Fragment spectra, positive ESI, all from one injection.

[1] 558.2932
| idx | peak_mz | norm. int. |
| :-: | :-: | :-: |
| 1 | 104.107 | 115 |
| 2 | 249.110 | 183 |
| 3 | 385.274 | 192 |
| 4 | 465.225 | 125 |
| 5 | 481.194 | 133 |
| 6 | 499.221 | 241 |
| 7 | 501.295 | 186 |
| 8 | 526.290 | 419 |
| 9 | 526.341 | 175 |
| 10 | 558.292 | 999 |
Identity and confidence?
Neutral losses: C3H9N to 499.221. Small ions: 104.107 C5H14NO+. Commonly read as 104.107 (choline), though other structures fit. It comes off at 77 s.

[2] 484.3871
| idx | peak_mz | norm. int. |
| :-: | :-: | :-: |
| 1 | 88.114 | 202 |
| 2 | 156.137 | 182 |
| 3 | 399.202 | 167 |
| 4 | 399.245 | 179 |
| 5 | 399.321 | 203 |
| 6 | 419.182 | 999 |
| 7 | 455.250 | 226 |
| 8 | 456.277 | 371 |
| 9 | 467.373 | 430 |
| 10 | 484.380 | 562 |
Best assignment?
Ion formula probably C24H54NO8+. This scan alone may not settle the call. Much of the strong signal is not assigned to this ion. It comes off at 72 s.

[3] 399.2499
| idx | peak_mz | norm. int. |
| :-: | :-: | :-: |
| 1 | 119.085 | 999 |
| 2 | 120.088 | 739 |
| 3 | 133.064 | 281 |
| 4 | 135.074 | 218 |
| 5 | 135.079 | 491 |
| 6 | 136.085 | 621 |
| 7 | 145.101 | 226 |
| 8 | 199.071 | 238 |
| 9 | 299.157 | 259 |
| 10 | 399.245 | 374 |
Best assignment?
Ion formula C18H40O7P+; adduct and structure open. This scan alone may not settle the call. It comes off at 71 s.

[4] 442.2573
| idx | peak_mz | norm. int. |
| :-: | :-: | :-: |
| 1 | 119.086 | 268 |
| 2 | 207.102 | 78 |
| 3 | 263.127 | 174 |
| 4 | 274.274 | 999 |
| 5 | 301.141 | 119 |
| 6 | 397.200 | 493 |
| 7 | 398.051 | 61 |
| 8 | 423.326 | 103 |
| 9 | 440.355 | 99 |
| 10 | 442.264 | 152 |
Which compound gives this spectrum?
Candidate ion formulas, none certain: C19H41NO8P+ (score 0.16, explains 72%). Neutral losses: C2H7N to 397.200. Small ions: 119.086 C9H11+. It comes off at 69 s.

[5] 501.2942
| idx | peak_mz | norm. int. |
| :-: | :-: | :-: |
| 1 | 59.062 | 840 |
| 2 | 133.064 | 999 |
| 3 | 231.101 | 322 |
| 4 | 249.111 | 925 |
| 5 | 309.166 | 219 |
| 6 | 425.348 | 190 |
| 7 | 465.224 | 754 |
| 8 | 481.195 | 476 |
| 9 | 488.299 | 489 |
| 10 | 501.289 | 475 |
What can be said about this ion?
Unassigned. It comes off at 77 s.

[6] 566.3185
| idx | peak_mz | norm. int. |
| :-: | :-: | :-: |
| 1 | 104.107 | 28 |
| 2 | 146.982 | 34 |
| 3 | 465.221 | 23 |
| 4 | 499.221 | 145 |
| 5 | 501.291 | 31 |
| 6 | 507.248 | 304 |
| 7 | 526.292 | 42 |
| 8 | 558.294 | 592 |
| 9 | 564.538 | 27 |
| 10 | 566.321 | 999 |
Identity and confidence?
Ion formula C28H50NNaO7P+; adduct and structure open. It comes off at 77 s.

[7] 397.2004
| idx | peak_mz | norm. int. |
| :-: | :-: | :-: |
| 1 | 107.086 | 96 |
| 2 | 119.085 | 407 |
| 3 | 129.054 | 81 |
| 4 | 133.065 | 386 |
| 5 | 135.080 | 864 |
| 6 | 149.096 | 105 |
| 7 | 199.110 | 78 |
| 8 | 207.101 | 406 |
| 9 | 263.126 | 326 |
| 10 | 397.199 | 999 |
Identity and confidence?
Ion formula probably C24H29O5+. It comes off at 73 s.
Annotated peaks: 107.086 C8H11+; 119.085 C9H11+; 129.054 C6H9O3+; 133.065 C9H9O+; 135.080 C9H11O+; 149.096 C10H13O+; 199.110 C14H15O+ loss of C10H14O4; 207.101 C12H15O3+ loss of C12H14O2; 263.126 C15H19O4+ loss of C9H10O; 397.199 C24H29O5+ (precursor)
Chance of each structure for C24H30O6 [M+H-H2O]+: 0.10 Dimethyldibenzylidene sorbitol, Cc1ccc(C2OC3COC(c4ccc(C)c(C)c4)OC3C(C(O)CO)O2)cc1C; 0.03 Cc1cc(C)cc(C2OC3COC(c4cc(C)cc(C)c4)OC3C(C(O)CO)O2)c1; 0.87 none of these

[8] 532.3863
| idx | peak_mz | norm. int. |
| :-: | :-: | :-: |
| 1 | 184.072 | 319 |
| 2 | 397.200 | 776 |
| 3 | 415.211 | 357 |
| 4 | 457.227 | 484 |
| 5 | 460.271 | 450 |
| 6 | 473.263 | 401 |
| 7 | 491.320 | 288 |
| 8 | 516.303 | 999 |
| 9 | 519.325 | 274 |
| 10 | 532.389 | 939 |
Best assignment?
No confident match or formula. It comes off at 75 s.

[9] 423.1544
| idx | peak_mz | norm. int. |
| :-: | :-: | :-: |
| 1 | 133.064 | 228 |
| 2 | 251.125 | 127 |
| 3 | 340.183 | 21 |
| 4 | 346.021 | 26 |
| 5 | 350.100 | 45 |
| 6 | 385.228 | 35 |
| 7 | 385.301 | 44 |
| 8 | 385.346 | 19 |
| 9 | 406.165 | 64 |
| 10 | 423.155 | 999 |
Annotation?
Candidate ion formulas, none certain: C23H23N2O6+ (score 0.21, explains 44%). It comes off at 59 s.

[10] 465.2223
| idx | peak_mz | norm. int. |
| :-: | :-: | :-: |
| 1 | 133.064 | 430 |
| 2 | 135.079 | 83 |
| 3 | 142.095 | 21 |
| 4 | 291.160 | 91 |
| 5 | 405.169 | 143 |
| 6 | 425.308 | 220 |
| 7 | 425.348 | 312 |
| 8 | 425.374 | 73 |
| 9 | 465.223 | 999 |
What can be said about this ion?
Ion formula probably C26H34NaO6+. This scan alone may not settle the call. It comes off at 76 s.
Annotated peaks: 291.160 C17H23O4+ loss of C9H11NaO2; 405.169 C23H26NaO5+ loss of C3H8O; 465.223 C26H34NaO6+ (precursor)

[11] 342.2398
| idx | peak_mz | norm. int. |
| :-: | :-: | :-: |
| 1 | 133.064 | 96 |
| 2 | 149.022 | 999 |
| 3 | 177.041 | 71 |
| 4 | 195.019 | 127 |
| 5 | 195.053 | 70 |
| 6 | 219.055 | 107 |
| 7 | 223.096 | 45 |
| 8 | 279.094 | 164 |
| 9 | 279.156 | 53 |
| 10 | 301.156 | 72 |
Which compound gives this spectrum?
Ion formula probably C22H32NO2+. This scan alone may not settle the call. Much of the strong signal is not assigned to this ion. It comes off at 76 s.

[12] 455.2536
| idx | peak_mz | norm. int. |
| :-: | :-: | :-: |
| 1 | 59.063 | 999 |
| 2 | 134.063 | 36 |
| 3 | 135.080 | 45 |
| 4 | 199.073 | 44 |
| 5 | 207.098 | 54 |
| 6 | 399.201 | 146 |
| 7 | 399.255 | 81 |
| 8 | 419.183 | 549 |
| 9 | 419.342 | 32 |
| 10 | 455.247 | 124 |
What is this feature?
Ion formula probably C26H35N2O5+. This ion alone may not settle the call. Much of the strong signal is not assigned to this ion. It comes off at 71 s.

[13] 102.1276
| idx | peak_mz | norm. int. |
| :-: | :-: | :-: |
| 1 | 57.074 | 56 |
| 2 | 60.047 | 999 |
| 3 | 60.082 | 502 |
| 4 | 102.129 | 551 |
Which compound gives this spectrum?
Ion formula probably C6H16N+. Much of the strong signal is not assigned to this ion. It comes off at 71 s.

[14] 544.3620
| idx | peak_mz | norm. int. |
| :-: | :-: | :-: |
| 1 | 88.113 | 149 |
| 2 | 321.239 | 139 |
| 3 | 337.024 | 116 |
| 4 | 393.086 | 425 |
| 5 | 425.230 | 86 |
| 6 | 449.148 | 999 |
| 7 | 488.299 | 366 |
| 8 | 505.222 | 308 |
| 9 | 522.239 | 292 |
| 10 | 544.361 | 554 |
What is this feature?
Neutral losses: C4H8 to 488.299. Small ions: 88.113 C5H14N+. It comes off at 63 s.

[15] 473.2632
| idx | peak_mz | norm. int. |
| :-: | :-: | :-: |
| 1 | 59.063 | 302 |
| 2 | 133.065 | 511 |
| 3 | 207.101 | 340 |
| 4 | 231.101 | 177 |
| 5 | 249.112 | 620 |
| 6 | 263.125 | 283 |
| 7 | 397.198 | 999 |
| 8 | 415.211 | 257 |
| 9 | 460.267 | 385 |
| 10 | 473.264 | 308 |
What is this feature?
Ion formula probably C22H43NaO7P+. This ion alone may not settle the call. It comes off at 74 s.
Annotated peaks: 133.065 C9H9O+; 249.112 C14H17O4+; 473.264 C22H43NaO7P+ (precursor)

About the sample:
Species: Homo sapiens
Sample: material: plasma
Dataset: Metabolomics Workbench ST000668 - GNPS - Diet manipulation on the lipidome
